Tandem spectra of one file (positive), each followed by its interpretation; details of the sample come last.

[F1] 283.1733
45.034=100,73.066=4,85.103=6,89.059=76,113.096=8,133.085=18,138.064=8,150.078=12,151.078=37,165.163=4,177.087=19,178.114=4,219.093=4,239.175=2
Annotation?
Fragments with one fitting formula: 89.059 C4H9O2+, 45.034 C2H5O+.

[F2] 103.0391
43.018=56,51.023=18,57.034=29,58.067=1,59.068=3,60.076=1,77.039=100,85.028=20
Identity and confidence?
Composition C4H7O3+; not identified further.

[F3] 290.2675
56.050=23 (C3H6N+),58.064=48 (C3H8N+),74.059=28 (C3H8NO+),88.075=27 (C4H10NO+),100.113=22 (C6H14N+),118.085=24 (C5H12NO2+),122.081=40 (C4H12NO3+),123.082=29 (C8H11O+),129.056=39,169.082=20,242.209=16 (C14H28NO2+ (loss of C2H8O)),242.245=100,272.258=25 (C16H34NO2+ (loss of H2O)),290.269=75 (C16H36NO3+ precursor)
Annotation?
Composition C16H36NO3+; not identified further.
Ranked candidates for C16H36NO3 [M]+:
dodecyl-hydroxy-bis(2-hydroxyethyl)azanium, CCCCCCCCCCCC[N+](O)(CCO)CCO 0.30
CCCCCCCCCCCC[N+](CO)(CO)CCO (in silico) 0.03
something else 0.67

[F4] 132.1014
41.039=48 (C3H5+ (loss of C3H9NO2)),42.033=4,43.054=44 (C3H7+ (loss of C3H7NO2)),44.051=100 (C2H6N+ (loss of C4H8O2)),58.064=17 (C3H8N+ (loss of C3H6O2)),58.996=2,62.929=49,67.054=15 (C5H7+ (loss of CH7NO2)),67.070=3,69.070=23 (C5H9+ (loss of CH5NO2)),73.025=5,79.055=12 (C6H7+ (loss of 2 H2O + NH3)),86.097=40 (C5H12N+ (loss of CH2O2)),103.957=4
What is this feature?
Tentatively Leucine, CC(C)CC(N)C(=O)O or a related isomer (C6H13NO2, [M+H]+). Likely class: Carboxylic acids and derivatives.
Ranked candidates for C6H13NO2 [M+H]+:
Leucine, CC(C)CC(N)C(=O)O 0.61
Isoleucine, CCC(C)C(N)C(=O)O 0.13
something else 0.26

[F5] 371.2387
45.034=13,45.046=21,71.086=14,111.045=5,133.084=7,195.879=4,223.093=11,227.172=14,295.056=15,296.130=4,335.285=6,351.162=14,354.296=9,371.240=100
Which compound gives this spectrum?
Fragments with one fitting formula: 111.045 C6H7O2+, 71.086 C5H11+, 45.034 C2H5O+.

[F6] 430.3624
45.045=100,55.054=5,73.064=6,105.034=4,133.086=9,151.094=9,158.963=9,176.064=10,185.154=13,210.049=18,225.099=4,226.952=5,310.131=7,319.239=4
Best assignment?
Tentative formulas, best first: C23H48N3O4+ 0.30.

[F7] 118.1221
42.035=5 (C2H4N+ (loss of C4H12O)),44.050=47 (C2H6N+ (loss of C4H10O)),45.034=31 (C2H5O+ (loss of C4H11N)),46.066=9 (C2H8N+ (loss of C4H8O)),58.065=97 (C3H8N+ (loss of C3H8O)),59.073=100,70.065=2,72.081=50 (C4H10N+ (loss of C2H6O)),73.089=3,74.097=16 (C4H12N+ (loss of C2H4O)),90.093=2,91.055=4,100.112=28 (C6H14N+ (loss of H2O)),118.123=13 (C6H16NO+ precursor)
What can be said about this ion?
Likely N,N-Diethylethanolamine, CCN(CC)CCO (C6H15NO, [M+H]+). Likely class: Organonitrogen compounds.
Ranked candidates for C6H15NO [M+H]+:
N,N-Diethylethanolamine, CCN(CC)CCO 0.80
something else 0.20

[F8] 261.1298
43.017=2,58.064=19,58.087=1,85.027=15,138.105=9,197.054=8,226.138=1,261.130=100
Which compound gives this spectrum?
Composition C10H22NaO6+; not identified further. This ion alone may not settle the call.

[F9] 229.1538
58.066=4 (C3H8N+),60.081=13 (C3H10N+),67.052=2,70.065=42 (C4H8N+),82.062=2,97.101=2,100.108=3,111.075=2,114.093=6,124.074=7 (C7H10NO+),142.086=56 (C7H12NO2+ (loss of C4H9NO)),170.084=1,212.069=2,229.154=100 (C11H21N2O3+ precursor)
What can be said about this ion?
[M]+ of C11H21N2O3; best candidate, uncertain: Tmap, CC(C(=O)N1CCCC1C(=O)[O-])[N+](C)(C)C. Likely class: Carboxylic acids and derivatives.
Ranked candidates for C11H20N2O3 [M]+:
Tmap, CC(C(=O)N1CCCC1C(=O)[O-])[N+](C)(C)C 0.69
something else 0.31

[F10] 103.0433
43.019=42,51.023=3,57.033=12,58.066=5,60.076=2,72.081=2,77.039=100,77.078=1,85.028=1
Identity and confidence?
Not annotated.

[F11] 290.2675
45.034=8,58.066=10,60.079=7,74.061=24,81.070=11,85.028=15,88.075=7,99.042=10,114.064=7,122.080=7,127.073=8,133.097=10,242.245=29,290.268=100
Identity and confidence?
Fragments with one fitting formula: 122.080 C4H12NO3+, 88.075 C4H10NO+, 74.061 C3H8NO+, 60.079 C3H10N+, 58.066 C3H8N+, 45.034 C2H5O+.

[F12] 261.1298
91.054=16 (C7H7+),203.114=12,261.132=100 (C10H22NaO6+ precursor)
What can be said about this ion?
[M+Na]+ of C10H22O6; best candidate, uncertain: pentaethylene glycol, OCCOCCOCCOCCOCCO. Likely class: Organooxygen compounds. This ion alone may not settle the call.

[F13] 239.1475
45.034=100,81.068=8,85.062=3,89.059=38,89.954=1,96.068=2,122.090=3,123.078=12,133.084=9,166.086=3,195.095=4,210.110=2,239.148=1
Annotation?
Tentative formulas, best first: C10H23O6+ 0.32. Fragments with one fitting formula: 89.059 C4H9O2+, 45.034 C2H5O+.

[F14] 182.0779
58.065=25 (C3H8N+),110.058=100 (C4H9NNaO+ (loss of C3H4O2)),110.107=2,123.090=11,137.060=5,138.055=1,154.083=8 (C6H13NNaO2+ (loss of CO)),162.092=16,182.077=95 (C7H13NNaO3+ precursor)
Identity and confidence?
Tentative composition C7H13NNaO3+. A better scan would help confirm this.

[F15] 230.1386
42.034=5 (C2H4N+),57.069=4 (C4H9+),70.065=14 (C4H8N+),71.062=7,82.067=7 (C5H8N+),107.060=12 (C6H7N2+),124.086=17 (C6H10N3+),142.086=9,143.090=28,148.085=31 (C8H10N3+ (loss of C4H6N2)),148.910=4,149.081=10 (C7H9N4+ (loss of C5H7N)),202.157=10,230.142=100 (C12H16N5+ precursor)
Best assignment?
Tentative composition C12H16N5+. This spectrum alone may not be enough to confirm it.

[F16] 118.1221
44.050=54 (C2H6N+ (loss of C4H10O)),45.034=50 (C2H5O+ (loss of C4H11N)),46.065=1,58.066=91 (C3H8N+ (loss of C3H8O)),59.073=100,72.081=35 (C4H10N+ (loss of C2H6O)),74.061=2,74.097=15 (C4H12N+ (loss of C2H4O)),91.053=1,100.112=17 (C6H14N+ (loss of H2O)),118.122=18 (C6H16NO+ precursor)
What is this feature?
Likely N,N-Diethylethanolamine, CCN(CC)CCO (C6H15NO, [M+H]+). Likely class: Organonitrogen compounds.
Ranked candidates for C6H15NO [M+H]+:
N,N-Diethylethanolamine, CCN(CC)CCO 0.80
something else 0.20

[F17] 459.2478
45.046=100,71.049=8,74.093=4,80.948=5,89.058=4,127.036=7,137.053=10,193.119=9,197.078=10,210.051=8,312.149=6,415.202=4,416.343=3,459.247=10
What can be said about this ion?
Tentative formulas, best first: C25H35N2O6+ 0.21.

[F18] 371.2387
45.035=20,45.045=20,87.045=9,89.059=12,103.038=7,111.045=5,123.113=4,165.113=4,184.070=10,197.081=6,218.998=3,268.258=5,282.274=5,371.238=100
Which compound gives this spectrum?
Fragments with one fitting formula: 103.038 C4H7O3+, 89.059 C4H9O2+, 87.045 C4H7O2+, 45.035 C2H5O+.

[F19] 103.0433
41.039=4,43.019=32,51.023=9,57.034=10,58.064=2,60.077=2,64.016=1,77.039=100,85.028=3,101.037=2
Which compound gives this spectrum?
No confident match or formula.

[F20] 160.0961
43.019=2 (C2H3O+),44.050=5 (C2H6N+),53.039=1,58.066=14 (C3H8N+ dimethyliminium),70.065=3 (C4H8N+ pyrrolinium (proline/pyrrolidine immonium)),73.029=1,83.063=1,86.060=1,88.076=38 (C4H10NO+ (loss of C3H4O2)),100.076=3 (C5H10NO+ (loss of C2H4O2)),102.054=5 (C4H8NO2+ (loss of C3H6O)),114.093=2 (C6H12NO+ (loss of CH2O2)),142.085=1,160.096=100 (C7H14NO3+ precursor)
Annotation?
Likely Betonicine, C[N+]1(C)CC(O)CC1C(=O)[O-] (C7H13NO3, [M+H]+).
Ranked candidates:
Betonicine, C[N+]1(C)CC(O)CC1C(=O)[O-] as [M+H]+ 0.84
4-methyl-1,4-oxazepane-6-carboxylic acid, CN1CCOCC(C(=O)O)C1 as [M+H]+ 0.05
4-hydroxy-1,1-dimethyl-3-pyrrolidin-1-iumcarboxylic acid, C[N+]1(C)CC(O)C(C(=O)O)C1 as [M]+ 0.04
something else 0.07

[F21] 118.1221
43.019=2,44.050=49 (C2H6N+ (loss of C4H10O)),45.034=31 (C2H5O+ (loss of C4H11N)),46.065=13 (C2H8N+ (loss of C4H8O)),58.066=80 (C3H8N+ (loss of C3H8O)),59.073=100,60.046=4 (C2H6NO+ (loss of C4H10)),70.065=4,72.081=47 (C4H10N+ (loss of C2H6O)),74.097=38 (C4H12N+ (loss of C2H4O)),77.038=4,90.090=3,100.112=48 (C6H14N+ (loss of H2O)),118.121=22 (C6H16NO+ precursor)
Identity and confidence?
Likely N,N-Diethylethanolamine, CCN(CC)CCO (C6H15NO, [M+H]+). Likely class: Organonitrogen compounds.
Ranked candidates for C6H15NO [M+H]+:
N,N-Diethylethanolamine, CCN(CC)CCO 0.80
something else 0.20

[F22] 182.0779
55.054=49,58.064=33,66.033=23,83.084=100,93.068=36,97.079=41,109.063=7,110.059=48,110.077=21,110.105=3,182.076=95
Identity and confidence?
Fragments with one fitting formula: 83.084 C6H11+, 58.064 C3H8N+, 55.054 C4H7+.

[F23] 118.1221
42.034=3,44.050=52 (C2H6N+ (loss of C4H10O)),45.034=16 (C2H5O+ (loss of C4H11N)),46.066=6 (C2H8N+ (loss of C4H8O)),55.054=3,58.066=86 (C3H8N+ (loss of C3H8O)),59.073=100,70.066=6 (C4H8N+ (loss of C2H8O)),72.081=32 (C4H10N+ (loss of C2H6O)),74.097=15 (C4H12N+ (loss of C2H4O)),90.093=1,91.053=5,100.112=36 (C6H14N+ (loss of H2O)),118.122=22 (C6H16NO+ precursor)
Which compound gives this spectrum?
Likely N,N-Diethylethanolamine, CCN(CC)CCO (C6H15NO, [M+H]+). Likely class: Organonitrogen compounds.
Ranked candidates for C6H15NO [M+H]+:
N,N-Diethylethanolamine, CCN(CC)CCO 0.80
something else 0.20

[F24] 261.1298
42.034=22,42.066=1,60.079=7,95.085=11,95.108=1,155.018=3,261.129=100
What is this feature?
Fragments with one fitting formula: 60.079 C3H10N+, 42.034 C2H4N+.

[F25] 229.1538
58.065=6 (C3H8N+),60.082=26 (C3H10N+),68.058=4,70.065=25 (C4H8N+),82.065=5 (C5H8N+),96.079=3,98.059=3 (C5H8NO+),114.055=5 (C5H8NO2+),123.116=5 (C9H15+),124.076=10 (C7H10NO+),126.092=3 (C7H12NO+),142.085=34 (C7H12NO2+ (loss of C4H9NO)),170.080=7 (C8H12NO3+ (loss of C3H9N)),229.154=100 (C11H21N2O3+ precursor)
Which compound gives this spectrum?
[M]+ of C11H21N2O3; best candidate, uncertain: Tmap, CC(C(=O)N1CCCC1C(=O)[O-])[N+](C)(C)C. Likely class: Carboxylic acids and derivatives.
Ranked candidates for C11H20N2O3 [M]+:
Tmap, CC(C(=O)N1CCCC1C(=O)[O-])[N+](C)(C)C 0.68
something else 0.32

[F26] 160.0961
42.034=1,44.050=3 (C2H6N+),45.032=1,58.066=11 (C3H8N+),73.028=2 (C3H5O2+ (loss of C4H9NO)),82.065=2,88.075=45 (C4H10NO+ (loss of C3H4O2)),96.080=1,98.095=1,100.073=1,101.060=2 (C5H9O2+ (loss of C2H5NO)),102.054=4 (C4H8NO2+ (loss of C3H6O)),114.090=1,160.096=100 (C7H14NO3+ precursor)
What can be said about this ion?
[M+H]+ of C7H13NO3; best candidate, uncertain: Betonicine, C[N+]1(C)CC(O)CC1C(=O)[O-].
Ranked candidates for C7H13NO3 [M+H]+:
Betonicine, C[N+]1(C)CC(O)CC1C(=O)[O-] 0.68
something else 0.32

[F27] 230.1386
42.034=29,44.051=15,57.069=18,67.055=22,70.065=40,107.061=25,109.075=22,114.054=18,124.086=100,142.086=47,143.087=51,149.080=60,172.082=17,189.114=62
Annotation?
Fragments with one fitting formula: 70.065 C4H8N+, 67.055 C5H7+, 57.069 C4H9+, 44.051 C2H6N+, 42.034 C2H4N+.

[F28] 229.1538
43.044=1,57.034=4 (C3H5O+),58.066=8 (C3H8N+),59.074=1,60.081=5 (C3H10N+),70.065=30 (C4H8N+),72.082=4 (C4H10N+),96.082=2 (C6H10N+),107.062=1,114.055=4 (C5H8NO2+),114.088=1,124.075=3 (C7H10NO+),142.086=39 (C7H12NO2+ (loss of C4H9NO)),229.154=100 (C11H21N2O3+ precursor)
Annotation?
[M]+ of C11H21N2O3; best candidate, uncertain: Tmap, CC(C(=O)N1CCCC1C(=O)[O-])[N+](C)(C)C. Likely class: Carboxylic acids and derivatives.
Ranked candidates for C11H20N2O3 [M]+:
Tmap, CC(C(=O)N1CCCC1C(=O)[O-])[N+](C)(C)C 0.69
something else 0.31

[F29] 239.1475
45.034=100 (C2H5O+),70.066=3,83.086=10 (C6H11+),85.062=1,89.059=30 (C4H9O2+),97.099=3,101.059=2,109.063=9,123.078=5,133.087=10 (C6H13O3+),176.153=9,181.095=3,185.910=1,197.109=10
Identity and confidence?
[M+H]+ of C10H22O6; best candidate, uncertain: pentaethylene glycol, OCCOCCOCCOCCOCCO. Likely class: Organooxygen compounds.
Ranked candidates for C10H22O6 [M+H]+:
pentaethylene glycol, OCCOCCOCCOCCOCCO 0.64
something else 0.36

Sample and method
Organism: Homo sapiens
MS platform: 6545 Q-TOF LC/MS
Study: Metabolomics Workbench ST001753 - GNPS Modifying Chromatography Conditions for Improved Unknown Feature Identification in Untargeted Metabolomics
Tags: GNPS
